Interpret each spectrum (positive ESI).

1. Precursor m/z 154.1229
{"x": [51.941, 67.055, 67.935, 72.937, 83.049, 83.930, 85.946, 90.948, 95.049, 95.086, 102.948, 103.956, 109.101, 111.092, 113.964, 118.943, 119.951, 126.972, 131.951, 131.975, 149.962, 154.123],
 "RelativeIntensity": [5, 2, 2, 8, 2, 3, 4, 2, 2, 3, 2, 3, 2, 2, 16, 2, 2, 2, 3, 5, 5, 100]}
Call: Losses from the precursor: CH3NO to 109.101, C3H9N to 95.049. Ion formula probably C9H16NO+. This scan alone may not settle the call. tR 0.1 min.

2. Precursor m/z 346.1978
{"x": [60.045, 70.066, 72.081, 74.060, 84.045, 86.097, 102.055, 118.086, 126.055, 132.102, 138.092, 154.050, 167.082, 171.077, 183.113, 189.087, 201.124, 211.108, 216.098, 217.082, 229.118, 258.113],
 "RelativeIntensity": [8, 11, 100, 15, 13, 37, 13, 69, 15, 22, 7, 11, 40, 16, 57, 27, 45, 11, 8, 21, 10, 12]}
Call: Peaks explained: 118.086 C5H12NO2+, 72.081 C4H10N+. Tentatively Glu-Val-Val, CC(C)C(NC(=O)C(NC(=O)C(N)CCC(=O)O)C(C)C)C(=O)O or a related isomer (C15H27N3O6, [M+H]+). Likely class: Polypeptides. tR 0.8 min.
Structure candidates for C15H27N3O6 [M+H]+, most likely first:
  Glu-Val-Val, CC(C)C(NC(=O)C(NC(=O)C(N)CCC(=O)O)C(C)C)C(=O)O: 0.59
  not listed: 0.41

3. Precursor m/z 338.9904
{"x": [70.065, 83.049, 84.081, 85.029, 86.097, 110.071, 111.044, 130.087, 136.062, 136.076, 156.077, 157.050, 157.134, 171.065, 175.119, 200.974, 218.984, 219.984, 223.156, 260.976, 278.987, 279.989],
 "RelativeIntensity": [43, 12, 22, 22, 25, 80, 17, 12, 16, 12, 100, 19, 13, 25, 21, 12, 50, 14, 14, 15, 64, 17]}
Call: By mass alone: 110.071 C5H8N3+, 86.097 C5H12N+, 85.029 C4H5O2+, 84.081 C5H10N+, 70.065 C4H8N+. No confident formula. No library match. tR 0.3 min.

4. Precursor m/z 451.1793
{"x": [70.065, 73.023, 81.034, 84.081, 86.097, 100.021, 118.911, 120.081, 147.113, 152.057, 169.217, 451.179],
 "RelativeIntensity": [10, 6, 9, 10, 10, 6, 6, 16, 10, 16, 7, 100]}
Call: Tentatively Acyclovir, Nc1nc(O)c2ncn(COCCO)c2n1 (C8H11N5O3, [2M+H]+). This ion alone may not settle the call. tR 0.9 min.

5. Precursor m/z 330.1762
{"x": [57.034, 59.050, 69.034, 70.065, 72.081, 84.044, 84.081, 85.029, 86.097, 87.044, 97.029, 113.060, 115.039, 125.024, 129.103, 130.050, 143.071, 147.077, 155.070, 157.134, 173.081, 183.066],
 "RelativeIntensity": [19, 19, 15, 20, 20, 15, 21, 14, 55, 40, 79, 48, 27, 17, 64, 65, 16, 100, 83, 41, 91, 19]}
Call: Peaks explained: 173.081 C8H13O4+, 155.070 C8H11O3+. Composition C12H28NO9+; not identified further. tR 0.4 min.

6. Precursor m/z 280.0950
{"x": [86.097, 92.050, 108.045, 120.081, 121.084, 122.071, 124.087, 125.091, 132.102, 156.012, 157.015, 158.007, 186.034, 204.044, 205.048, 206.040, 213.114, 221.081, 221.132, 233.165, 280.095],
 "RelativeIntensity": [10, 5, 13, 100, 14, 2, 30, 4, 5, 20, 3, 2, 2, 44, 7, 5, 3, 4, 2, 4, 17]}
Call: By mass alone: 124.087 C6H10N3+, 120.081 C8H10N+, 108.045 C6H6NO+, 92.050 C6H6N+, 86.097 C5H12N+. No confident formula. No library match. tR 2.4 min.

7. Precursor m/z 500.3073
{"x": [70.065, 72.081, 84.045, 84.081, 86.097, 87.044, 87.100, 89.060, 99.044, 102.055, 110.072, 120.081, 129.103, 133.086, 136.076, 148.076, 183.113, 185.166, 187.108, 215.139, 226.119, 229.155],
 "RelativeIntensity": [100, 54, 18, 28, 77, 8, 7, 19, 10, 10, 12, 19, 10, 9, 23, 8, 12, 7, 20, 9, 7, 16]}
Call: Ion formula probably C23H42N5O7+. This scan alone may not settle the call. tR 2.5 min.

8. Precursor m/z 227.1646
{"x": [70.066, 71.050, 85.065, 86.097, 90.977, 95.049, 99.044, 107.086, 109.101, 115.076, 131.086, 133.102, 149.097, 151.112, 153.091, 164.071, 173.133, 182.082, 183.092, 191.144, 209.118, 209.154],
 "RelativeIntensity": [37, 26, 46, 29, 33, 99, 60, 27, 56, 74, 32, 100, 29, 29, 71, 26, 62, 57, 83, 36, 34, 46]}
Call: Losses from the precursor: H2O to 209.154, 2 H2O to 191.144, 3 H2O to 173.133. By mass alone: 153.091 C9H13O2+, 115.076 C6H11O2+, 109.101 C8H13+, 99.044 C5H7O2+, 95.049 C6H7O+. No confident formula. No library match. tR 2.3 min.

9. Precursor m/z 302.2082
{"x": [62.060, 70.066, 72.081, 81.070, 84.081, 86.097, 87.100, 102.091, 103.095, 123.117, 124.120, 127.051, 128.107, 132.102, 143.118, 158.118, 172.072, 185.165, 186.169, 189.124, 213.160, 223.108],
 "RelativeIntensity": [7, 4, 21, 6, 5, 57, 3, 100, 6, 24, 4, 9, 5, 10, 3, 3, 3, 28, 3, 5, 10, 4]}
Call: Main product ions: 185.165 C10H21N2O+, 132.102 C6H14NO2+, 123.117 C9H15+, 102.091 C5H12NO+, 86.097 C5H12N+, 72.081 C4H10N+. Ion formula probably C14H28N3O4+. tR 0.7 min.
Structure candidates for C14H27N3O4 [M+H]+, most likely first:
  Leu-Val-Ala, CC(C)CC(N)C(=O)NC(C(=O)NC(C)C(=O)O)C(C)C: 0.08
  Leu-Ala-Val, CC(C)CC(N)C(=O)NC(C)C(=O)NC(C(=O)O)C(C)C: 0.08
  Ile-Val-Ala, CCC(C)C(N)C(=O)NC(C(=O)NC(C)C(=O)O)C(C)C: 0.06
  Val-Leu-Ala, CC(C)CC(NC(=O)C(N)C(C)C)C(=O)NC(C)C(=O)O: 0.06
  Val-Ile-Ala, CCC(C)C(NC(=O)C(N)C(C)C)C(=O)NC(C)C(=O)O: 0.06
  not listed: 0.66

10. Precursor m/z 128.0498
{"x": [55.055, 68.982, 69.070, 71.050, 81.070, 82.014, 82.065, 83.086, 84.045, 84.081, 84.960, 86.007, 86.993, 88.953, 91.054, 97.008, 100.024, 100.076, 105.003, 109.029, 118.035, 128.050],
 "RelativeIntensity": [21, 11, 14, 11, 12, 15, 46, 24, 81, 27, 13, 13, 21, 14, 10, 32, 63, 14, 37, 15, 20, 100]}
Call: Losses from the precursor: CH5N to 97.008. Ion formula probably C9H6N+. This ion alone may not settle the call. Much of the strong signal is not assigned to this ion. tR 2.4 min.

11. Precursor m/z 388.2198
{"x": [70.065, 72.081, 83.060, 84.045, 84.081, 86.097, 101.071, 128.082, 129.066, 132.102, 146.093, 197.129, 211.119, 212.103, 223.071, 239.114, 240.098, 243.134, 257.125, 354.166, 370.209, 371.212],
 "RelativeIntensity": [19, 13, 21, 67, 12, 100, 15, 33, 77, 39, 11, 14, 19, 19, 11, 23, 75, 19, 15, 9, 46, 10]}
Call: Losses from the precursor: H2O to 370.209. Main product ions: 129.066 C5H9N2O2+, 86.097 C5H12N+. Tentatively Gln-Gln-Ile, CCC(C)C(NC(=O)C(CCC(N)=O)NC(=O)C(N)CCC(N)=O)C(=O)O or a related isomer (C16H29N5O6, [M+H]+). tR 0.7 min.
Structure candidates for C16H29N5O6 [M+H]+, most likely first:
  Gln-Gln-Leu, CC(C)CC(NC(=O)C(CCC(N)=O)NC(=O)C(N)CCC(N)=O)C(=O)O: 0.28
  Gln-Gln-Ile, CCC(C)C(NC(=O)C(CCC(N)=O)NC(=O)C(N)CCC(N)=O)C(=O)O: 0.15
  not listed: 0.57

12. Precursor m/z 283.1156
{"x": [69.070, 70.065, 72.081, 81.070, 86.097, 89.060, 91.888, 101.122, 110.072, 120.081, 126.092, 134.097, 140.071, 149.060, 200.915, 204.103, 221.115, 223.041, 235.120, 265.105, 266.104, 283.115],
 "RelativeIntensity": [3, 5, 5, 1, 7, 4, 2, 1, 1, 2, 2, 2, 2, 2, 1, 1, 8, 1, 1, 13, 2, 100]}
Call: Losses from the precursor: H2O to 265.105. Ranked ion formulas (unconfirmed): C10H15N6O4+ 0.56. Top candidate: [M+H]+ of C10H14N6O4. Assuming C10H15N6O4+: peaks explained: 265.105 C10H13N6O3+, 221.115 C9H13N6O+, 86.097 C5H12N+, 72.081 C4H10N+. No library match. tR 2.1 min.

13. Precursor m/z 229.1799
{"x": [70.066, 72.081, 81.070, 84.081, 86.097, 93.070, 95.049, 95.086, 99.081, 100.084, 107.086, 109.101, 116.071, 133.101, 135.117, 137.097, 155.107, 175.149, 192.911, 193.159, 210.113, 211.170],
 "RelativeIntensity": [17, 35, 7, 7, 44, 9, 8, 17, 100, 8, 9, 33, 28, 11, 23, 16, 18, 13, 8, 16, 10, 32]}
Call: Losses from the precursor: H2O to 211.170, 2 H2O to 193.159, 3 H2O to 175.149. By mass alone: 155.107 C9H15O2+, 109.101 C8H13+, 99.081 C6H11O+, 95.086 C7H11+, 81.070 C6H9+. No confident formula. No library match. tR 1.8 min.

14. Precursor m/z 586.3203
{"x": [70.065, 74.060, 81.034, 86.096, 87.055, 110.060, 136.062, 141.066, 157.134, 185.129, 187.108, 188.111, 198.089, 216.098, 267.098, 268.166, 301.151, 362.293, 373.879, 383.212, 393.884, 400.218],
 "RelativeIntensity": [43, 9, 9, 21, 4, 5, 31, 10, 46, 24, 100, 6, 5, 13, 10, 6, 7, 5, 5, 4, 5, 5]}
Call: Peaks explained: 187.108 C8H15N2O3+, 157.134 C8H17N2O+, 136.062 C5H6N5+, 70.065 C4H8N+. Ion C25H44N7O9+, likely [M+H]+ of C25H43N7O9; structure open. Likely class: Polypeptides. tR 2.0 min.

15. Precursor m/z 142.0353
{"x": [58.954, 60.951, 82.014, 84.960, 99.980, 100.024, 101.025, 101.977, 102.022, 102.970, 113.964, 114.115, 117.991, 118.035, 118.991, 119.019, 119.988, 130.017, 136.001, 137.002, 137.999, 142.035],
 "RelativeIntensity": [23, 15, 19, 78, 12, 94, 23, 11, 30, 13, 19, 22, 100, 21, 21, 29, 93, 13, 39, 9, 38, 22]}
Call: Losses from the precursor: C2H2O to 100.024, C2H4O2 to 82.014. No confident formula. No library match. tR 0.2 min.

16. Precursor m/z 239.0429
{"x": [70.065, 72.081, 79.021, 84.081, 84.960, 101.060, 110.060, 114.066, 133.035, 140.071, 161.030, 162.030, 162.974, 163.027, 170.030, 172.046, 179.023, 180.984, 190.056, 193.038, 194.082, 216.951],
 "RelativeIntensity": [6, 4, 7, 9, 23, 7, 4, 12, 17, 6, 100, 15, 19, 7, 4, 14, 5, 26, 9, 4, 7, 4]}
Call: By mass alone: 114.066 C4H8N3O+, 101.060 C5H9O2+, 84.081 C5H10N+, 70.065 C4H8N+. No confident formula. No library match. tR 0.3 min.

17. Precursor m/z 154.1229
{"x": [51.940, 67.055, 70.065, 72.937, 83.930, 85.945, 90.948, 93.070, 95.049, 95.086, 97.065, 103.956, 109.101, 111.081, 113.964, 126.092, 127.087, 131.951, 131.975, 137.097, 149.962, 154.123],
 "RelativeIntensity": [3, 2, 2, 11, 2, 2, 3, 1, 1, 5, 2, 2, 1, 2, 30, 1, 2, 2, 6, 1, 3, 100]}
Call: Likely inorganic or metal-containing ion. tR 1.9 min.

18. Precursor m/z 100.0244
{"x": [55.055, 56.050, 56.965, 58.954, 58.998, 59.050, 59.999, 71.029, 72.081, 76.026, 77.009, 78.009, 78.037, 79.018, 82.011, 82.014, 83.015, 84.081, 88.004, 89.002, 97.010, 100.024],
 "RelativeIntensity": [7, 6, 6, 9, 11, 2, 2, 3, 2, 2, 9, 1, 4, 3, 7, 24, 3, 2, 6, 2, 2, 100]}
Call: Losses from the precursor: H2O to 82.014. No confident formula. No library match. tR 0.2 min.

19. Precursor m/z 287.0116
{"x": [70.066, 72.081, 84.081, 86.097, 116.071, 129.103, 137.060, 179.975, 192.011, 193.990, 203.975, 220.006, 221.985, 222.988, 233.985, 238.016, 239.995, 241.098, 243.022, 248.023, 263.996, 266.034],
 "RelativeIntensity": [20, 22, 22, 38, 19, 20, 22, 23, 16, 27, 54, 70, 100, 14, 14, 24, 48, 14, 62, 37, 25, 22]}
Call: Probably not a sample metabolite as such: iron adduct ion, FeC12H11N2O3+. tR 2.5 min.

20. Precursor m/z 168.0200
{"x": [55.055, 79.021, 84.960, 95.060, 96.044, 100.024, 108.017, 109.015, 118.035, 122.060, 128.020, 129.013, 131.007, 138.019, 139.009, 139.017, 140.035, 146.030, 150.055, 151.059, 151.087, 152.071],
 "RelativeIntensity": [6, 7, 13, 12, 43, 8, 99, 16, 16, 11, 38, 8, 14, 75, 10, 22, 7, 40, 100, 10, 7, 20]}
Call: No confident formula. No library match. tR 0.3 min.

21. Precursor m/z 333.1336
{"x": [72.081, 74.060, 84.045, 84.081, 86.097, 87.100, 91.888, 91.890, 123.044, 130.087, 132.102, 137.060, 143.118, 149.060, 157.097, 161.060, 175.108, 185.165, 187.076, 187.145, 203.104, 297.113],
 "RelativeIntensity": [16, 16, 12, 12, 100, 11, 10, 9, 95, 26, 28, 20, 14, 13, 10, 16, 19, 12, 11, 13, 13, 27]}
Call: Losses from the precursor: 2 H2O to 297.113, C6H10O4 to 187.076. By mass alone: 137.060 C8H9O2+, 132.102 C6H14NO2+, 130.087 C6H12NO2+, 123.044 C7H7O2+, 86.097 C5H12N+. No confident formula. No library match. tR 0.9 min.

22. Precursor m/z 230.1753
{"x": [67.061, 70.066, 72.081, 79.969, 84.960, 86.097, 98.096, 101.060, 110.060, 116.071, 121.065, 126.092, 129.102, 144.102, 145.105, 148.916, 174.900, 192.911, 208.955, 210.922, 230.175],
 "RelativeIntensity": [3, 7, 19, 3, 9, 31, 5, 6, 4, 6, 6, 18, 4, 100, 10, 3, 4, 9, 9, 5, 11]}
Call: Assigned ions: 144.102 C7H14NO2+, 86.097 C5H12N+, 72.081 C4H10N+. Ion C12H24NO3+, likely [M+H]+ of C12H23NO3; structure open. tR 1.5 min.
